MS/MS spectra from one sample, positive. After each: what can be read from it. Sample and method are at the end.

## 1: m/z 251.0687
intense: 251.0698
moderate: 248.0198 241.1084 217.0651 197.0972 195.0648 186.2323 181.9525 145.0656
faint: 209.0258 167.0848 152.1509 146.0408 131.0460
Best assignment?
Ion formula C14H12NaO3+; adduct and structure open. This ion alone may not settle the call. Elutes at 7.2 min.

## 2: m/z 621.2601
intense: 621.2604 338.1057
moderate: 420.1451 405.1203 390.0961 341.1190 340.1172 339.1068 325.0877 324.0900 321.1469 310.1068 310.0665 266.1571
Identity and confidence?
Ranked ion formulas (unconfirmed): C25H41N4O14+ (score 0.24, explains 100%). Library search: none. Elutes at 8.2 min.

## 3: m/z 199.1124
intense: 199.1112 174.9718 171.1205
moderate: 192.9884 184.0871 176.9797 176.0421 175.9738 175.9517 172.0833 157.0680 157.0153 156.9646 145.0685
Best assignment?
Best ion formula, uncertain: C14H15O+. A better scan would help confirm this. Elutes at 7.8 min.

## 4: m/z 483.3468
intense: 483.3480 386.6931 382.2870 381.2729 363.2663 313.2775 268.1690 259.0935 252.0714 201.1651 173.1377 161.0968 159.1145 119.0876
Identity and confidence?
Best ion formula, uncertain: C31H47O4+. Much of the strong signal is not assigned to this ion. Elutes at 7.4 min.

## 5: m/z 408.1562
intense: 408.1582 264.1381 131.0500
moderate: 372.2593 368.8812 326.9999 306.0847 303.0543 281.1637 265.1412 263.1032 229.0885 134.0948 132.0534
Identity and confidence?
Ion C25H23NNaO3+, likely [M+Na]+ of C25H23NO3; structure open. A better scan would help confirm this. Confidence 0.72. Elutes at 7.1 min.
Annotated peaks: 408.1582 precursor; 263.1032 C16H16NaO2+; 134.0948 C7H13NNa+; 131.0500 C9H7O+

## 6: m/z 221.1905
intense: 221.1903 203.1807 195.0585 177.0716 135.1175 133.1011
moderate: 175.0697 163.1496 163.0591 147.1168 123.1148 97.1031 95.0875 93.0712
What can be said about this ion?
Ion formula C15H25O+; adduct and structure open. Elutes at 8.1 min.

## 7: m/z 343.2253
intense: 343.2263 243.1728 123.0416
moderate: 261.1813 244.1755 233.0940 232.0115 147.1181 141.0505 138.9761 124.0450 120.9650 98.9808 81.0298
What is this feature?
Best ion formula, uncertain: C20H32NaO3+. Confidence 0.54. Elutes at 7.8 min.
Annotated peaks: 343.2263 precursor; 261.1813 C15H26NaO2+; 147.1181 C11H15+; 123.0416 C5H8NaO2+; 81.0298 C3H6NaO+

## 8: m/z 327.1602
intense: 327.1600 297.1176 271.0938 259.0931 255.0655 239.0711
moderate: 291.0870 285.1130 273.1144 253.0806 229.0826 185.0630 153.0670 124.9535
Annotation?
Ion C20H23O4+, likely [M+H]+ of C20H22O4; structure open. Much of the strong signal is not assigned to this ion. Elutes at 7.6 min.

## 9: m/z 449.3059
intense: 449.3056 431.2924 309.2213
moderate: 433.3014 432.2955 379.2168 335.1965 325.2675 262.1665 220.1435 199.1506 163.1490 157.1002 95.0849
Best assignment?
By mass alone: 163.1490 C12H19+. No confident formula. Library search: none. Elutes at 8.2 min.

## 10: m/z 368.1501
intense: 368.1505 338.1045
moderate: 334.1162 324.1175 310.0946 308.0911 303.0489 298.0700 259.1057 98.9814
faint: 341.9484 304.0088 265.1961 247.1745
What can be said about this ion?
Ion formula C21H22NO5+; adduct and structure open. A better scan would help confirm this. Elutes at 7.8 min.

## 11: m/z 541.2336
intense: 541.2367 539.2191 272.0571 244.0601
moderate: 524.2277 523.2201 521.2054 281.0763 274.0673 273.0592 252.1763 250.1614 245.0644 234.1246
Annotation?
Mass differences fit H2O to 523.2201. Ranked ion formulas (unconfirmed): C32H33N2O6+ (score 0.55, explains 90%); C24H37N4O8S+ (score 0.11, explains 97%). The first would be C32H32N2O6 as [M+H]+. Under C32H33N2O6+: assigned ions: 523.2201 C32H31N2O5+, 281.0763 C12H13N2O6+, 272.0571 C14H10NO5+, 252.1763 C18H22N+, 250.1614 C18H20N+, 244.0601 C13H10NO4+. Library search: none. Elutes at 7.9 min.

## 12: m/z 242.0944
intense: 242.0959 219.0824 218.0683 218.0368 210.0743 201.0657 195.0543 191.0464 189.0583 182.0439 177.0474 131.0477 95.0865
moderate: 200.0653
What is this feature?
By mass alone: 95.0865 C7H11+. No confident formula. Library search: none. Elutes at 8.3 min.

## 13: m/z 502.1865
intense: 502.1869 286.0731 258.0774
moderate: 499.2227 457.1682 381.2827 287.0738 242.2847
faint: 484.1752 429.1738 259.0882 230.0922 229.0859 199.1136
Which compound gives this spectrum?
Ranked ion formulas (unconfirmed): C21H32N3O9S+ (score 0.11, explains 75%). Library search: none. Elutes at 7.4 min.

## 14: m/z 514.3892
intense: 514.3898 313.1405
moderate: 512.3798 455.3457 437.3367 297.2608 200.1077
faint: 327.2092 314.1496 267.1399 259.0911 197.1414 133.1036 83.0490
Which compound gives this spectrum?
Best ion formula, uncertain: C32H52NO4+. A better scan would help confirm this. Elutes at 8.3 min.

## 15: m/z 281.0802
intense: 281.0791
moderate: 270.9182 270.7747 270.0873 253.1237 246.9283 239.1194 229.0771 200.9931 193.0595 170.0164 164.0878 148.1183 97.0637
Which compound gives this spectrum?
Best ion formula, uncertain: C15H14NaO4+. This ion alone may not settle the call. Elutes at 7.7 min.

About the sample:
Source: Citrus sinensis
Instrument: maXis 4G
Study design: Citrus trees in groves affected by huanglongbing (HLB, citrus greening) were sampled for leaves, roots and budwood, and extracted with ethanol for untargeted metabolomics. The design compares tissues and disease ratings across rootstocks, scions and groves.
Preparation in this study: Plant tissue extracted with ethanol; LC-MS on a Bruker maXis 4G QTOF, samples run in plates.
Hlb disease rating: 1
Strain: Hamlin
Genotype: rootstock: Swingle
Material: Roots
Data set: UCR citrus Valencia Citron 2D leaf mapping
